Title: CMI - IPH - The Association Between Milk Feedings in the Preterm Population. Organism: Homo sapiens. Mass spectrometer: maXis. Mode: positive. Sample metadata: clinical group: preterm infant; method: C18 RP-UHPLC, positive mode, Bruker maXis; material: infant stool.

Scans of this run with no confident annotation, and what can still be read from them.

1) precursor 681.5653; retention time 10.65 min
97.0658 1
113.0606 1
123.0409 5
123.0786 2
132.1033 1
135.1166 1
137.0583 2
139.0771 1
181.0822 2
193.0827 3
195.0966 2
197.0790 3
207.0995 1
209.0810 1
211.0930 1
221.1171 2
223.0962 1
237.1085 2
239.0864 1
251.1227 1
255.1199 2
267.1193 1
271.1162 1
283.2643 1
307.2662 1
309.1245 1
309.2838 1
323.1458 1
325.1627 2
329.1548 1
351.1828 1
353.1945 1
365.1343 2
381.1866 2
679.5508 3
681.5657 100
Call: Low-mass fragments fit 132.1033 C6H14NO2+, 97.0658 C6H9O+. No confident formula. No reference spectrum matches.

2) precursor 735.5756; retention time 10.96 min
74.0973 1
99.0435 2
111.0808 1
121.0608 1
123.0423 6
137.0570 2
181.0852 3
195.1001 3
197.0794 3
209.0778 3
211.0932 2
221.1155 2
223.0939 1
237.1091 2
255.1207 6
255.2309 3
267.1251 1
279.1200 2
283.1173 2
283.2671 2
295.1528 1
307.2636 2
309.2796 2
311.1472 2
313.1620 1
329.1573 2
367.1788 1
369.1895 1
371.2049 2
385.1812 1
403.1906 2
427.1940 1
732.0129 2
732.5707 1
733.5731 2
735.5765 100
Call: Low-mass fragments fit 74.0973 C4H12N+. No confident formula. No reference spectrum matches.

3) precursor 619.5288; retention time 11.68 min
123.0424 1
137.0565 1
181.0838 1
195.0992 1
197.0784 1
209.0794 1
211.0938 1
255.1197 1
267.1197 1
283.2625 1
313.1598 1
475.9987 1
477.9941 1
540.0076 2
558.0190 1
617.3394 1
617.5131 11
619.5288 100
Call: Formula candidates: C34H71N2O7+, score 0.24. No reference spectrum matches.
